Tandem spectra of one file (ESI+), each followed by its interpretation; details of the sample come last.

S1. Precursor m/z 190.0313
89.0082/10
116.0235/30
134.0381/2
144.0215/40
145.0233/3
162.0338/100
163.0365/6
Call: Reads as calcium adduct ion (CaC6H13NOCl+). Estimated probability 0.62. RT = 84 s

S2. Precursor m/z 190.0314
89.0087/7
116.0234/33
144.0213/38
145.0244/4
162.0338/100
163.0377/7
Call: Reads as calcium adduct ion (CaC6H13NOCl+). Estimated probability 0.62. RT = 86 s

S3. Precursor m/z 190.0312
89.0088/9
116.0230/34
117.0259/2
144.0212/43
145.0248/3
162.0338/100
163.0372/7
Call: Reads as calcium adduct ion (CaC6H13NOCl+). Estimated probability 0.62. RT = 87 s

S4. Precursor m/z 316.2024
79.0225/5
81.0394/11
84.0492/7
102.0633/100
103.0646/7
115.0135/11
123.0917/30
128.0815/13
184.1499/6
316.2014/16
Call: Low-mass fragments fit 128.0815 C5H10N3O+, 123.0917 C7H11N2+. Formula: undetermined. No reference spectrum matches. RT = 148 s

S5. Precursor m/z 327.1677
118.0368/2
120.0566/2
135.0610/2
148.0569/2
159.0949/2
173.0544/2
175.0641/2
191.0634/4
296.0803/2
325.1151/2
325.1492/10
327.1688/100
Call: Ion formula probably C17H24N2NaO3+. A better scan would help confirm this. RT = 158 s

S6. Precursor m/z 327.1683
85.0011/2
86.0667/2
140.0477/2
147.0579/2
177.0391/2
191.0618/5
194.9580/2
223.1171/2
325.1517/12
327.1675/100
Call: Ion formula probably C17H24N2NaO3+. A better scan would help confirm this. RT = 159 s

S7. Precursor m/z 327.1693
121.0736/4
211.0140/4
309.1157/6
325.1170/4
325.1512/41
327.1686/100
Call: Ion formula probably C17H24N2NaO3+. A better scan would help confirm this. RT = 161 s

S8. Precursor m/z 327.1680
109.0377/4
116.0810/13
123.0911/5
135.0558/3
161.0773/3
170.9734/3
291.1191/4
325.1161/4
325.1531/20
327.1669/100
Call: Ion formula probably C17H24N2NaO3+. A better scan would help confirm this. RT = 166 s

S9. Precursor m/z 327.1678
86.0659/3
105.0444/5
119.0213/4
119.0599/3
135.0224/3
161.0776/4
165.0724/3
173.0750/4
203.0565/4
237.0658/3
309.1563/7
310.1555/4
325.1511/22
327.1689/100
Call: Ion formula probably C17H24N2NaO3+. A better scan would help confirm this. RT = 168 s

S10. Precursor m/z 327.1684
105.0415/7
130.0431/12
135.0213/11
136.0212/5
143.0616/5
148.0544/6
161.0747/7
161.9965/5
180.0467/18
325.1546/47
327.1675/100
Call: Ion formula probably C17H24N2NaO3+. A better scan would help confirm this. RT = 170 s

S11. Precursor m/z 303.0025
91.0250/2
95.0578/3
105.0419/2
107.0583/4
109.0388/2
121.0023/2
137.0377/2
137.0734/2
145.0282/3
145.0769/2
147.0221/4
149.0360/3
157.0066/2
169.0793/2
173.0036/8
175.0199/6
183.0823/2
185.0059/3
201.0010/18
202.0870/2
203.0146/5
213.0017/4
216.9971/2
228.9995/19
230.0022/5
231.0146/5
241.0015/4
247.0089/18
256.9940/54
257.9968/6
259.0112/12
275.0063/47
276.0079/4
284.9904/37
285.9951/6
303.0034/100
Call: Reads as iron adduct ion (FeC13H13NO2S+). Estimated probability 0.78. RT = 177 s

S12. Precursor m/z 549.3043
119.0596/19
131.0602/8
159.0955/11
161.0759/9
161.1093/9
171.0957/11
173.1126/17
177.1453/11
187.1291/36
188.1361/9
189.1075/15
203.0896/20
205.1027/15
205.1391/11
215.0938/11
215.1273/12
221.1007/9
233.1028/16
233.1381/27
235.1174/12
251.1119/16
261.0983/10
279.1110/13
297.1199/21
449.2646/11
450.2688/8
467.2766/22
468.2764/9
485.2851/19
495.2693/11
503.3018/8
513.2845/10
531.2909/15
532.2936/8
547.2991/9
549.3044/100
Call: Ion formula probably C28H46NaO9+. A better scan would help confirm this. RT = 214 s

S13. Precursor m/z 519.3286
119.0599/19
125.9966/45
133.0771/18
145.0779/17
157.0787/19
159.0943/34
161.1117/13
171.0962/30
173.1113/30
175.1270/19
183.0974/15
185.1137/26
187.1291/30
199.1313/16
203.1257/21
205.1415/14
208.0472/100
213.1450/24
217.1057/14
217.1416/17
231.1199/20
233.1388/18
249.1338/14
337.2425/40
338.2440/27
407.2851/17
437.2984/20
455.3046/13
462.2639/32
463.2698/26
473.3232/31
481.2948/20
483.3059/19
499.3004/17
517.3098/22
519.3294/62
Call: Precursor loses 2 H2O to 483.3059, CH2O2 to 473.3232. Formula: undetermined. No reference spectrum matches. RT = 220 s

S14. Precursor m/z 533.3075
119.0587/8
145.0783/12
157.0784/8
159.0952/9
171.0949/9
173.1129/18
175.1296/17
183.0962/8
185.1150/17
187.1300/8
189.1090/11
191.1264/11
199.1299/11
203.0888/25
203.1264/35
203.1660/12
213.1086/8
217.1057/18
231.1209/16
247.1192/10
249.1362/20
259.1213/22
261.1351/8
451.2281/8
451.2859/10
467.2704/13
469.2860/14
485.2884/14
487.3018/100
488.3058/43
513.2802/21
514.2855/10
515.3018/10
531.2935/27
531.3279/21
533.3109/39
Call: Precursor loses CH2O2 to 487.3018. Formula: undetermined. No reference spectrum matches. RT = 225 s

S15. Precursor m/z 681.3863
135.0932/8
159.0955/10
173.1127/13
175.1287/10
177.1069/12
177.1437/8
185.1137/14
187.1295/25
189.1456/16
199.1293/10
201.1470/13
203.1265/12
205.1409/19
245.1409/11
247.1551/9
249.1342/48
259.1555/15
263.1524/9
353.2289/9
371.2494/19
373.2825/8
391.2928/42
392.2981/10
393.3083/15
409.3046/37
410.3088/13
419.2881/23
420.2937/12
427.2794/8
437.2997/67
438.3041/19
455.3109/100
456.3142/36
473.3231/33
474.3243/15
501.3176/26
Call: Ion formula probably C36H57O12+. This ion alone may not settle the call. RT = 231 s

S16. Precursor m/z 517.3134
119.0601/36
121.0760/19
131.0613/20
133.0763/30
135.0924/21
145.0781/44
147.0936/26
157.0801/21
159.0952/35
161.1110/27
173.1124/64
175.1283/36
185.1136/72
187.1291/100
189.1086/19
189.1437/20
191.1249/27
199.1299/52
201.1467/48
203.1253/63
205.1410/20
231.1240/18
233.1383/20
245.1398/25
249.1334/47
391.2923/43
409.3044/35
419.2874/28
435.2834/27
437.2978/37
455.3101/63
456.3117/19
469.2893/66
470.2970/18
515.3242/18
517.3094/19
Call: Low-mass fragments fit 133.0763 C8H9N2+, 121.0760 C7H9N2+, 119.0601 C7H7N2+. Formula: undetermined. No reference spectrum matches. RT = 231 s

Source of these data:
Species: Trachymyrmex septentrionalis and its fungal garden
Instrument: impact HD
Sample metadata: latitude and longitude as deposited: 35.86 N, 78.76 W; material: fungus garden; extract: dichloromethane:methanol 2:1
Data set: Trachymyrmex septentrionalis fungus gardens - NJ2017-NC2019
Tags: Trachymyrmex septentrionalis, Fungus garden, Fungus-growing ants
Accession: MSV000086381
